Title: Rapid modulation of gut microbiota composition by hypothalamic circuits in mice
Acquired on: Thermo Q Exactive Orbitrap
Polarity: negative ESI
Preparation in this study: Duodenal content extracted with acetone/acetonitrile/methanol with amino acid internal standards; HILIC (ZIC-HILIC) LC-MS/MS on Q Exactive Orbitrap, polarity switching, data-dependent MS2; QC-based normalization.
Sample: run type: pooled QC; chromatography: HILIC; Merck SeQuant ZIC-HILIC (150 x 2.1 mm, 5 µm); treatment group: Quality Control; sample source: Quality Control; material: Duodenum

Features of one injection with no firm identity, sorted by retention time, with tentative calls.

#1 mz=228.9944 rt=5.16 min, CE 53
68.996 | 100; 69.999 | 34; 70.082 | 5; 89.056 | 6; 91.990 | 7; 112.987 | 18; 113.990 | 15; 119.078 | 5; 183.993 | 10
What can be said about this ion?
The ion is C4H3F6O4-. Class: Organooxygen compounds. This scan alone may not settle the call.
Assigned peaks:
- 68.996: CF3-

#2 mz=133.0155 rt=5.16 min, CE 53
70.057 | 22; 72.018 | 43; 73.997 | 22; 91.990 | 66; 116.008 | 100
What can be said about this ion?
Best ion formula, uncertain: C5HN4O-. This scan alone may not settle the call. Much of the strong signal is not assigned to this ion.

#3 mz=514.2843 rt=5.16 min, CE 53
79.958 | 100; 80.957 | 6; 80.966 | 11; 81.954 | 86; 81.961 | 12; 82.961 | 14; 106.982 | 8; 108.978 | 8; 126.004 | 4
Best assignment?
Likely Taurocholic acid, CC(CCC(=O)NCCS(=O)(=O)O)C1CCC2C3C(O)CC4CC(O)CCC4(C)C3CC(O)C12C or a close isomer (C26H45NO7S, [M-H]-). Much of the strong signal is not assigned to this ion.

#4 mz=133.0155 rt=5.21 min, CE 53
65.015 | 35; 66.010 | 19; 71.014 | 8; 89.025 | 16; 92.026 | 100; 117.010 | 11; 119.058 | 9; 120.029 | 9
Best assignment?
Best ion formula, uncertain: C5HN4O-. Much of the strong signal is not assigned to this ion.

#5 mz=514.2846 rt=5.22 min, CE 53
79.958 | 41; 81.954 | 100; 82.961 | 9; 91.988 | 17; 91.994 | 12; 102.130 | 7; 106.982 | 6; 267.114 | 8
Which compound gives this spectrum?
Best ion formula, uncertain: C26H44NO7S-. Much of the strong signal is not assigned to this ion.

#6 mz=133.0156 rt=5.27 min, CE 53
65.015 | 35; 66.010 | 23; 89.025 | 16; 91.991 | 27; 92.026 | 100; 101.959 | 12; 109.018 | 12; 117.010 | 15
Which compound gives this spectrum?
Best ion formula, uncertain: C5HN4O-. Much of the strong signal is not assigned to this ion.

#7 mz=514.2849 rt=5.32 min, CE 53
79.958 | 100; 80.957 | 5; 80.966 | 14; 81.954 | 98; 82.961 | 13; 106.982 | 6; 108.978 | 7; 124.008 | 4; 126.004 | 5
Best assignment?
Likely Taurocholic acid, CC(CCC(=O)NCCS(=O)(=O)O)C1CCC2C3C(O)CC4CC(O)CCC4(C)C3CC(O)C12C or a close isomer (C26H45NO7S, [M-H]-). Class: Steroids and steroid derivatives.
Possible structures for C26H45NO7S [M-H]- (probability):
- taurohyocholic acid, CC(CCC(=O)NCCS(=O)(=O)O)C1CCC2C3C(O)C(O)C4CC(O)CCC4(C)C3CCC12C (7%)
- Taurocholic acid, CC(CCC(=O)NCCS(=O)(=O)O)C1CCC2C3C(O)CC4CC(O)CCC4(C)C3CC(O)C12C (6%)
- CC(CCC(=O)NCCS(=O)(=O)O)C1CCC2C3(O)CCC4CC(O)CCC4(C)C3CC(O)C12C (4%)
- other (83%)
Assigned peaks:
- 126.004: CH4NO6-
- 124.008: C2H6NO3S-
- 108.978: CHO6-
- 80.966: HO3S-

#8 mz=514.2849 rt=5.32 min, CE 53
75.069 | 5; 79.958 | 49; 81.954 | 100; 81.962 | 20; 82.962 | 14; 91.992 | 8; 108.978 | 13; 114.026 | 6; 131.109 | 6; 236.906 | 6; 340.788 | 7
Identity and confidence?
Best ion formula, uncertain: C26H44NO7S-. Much of the strong signal is not assigned to this ion.
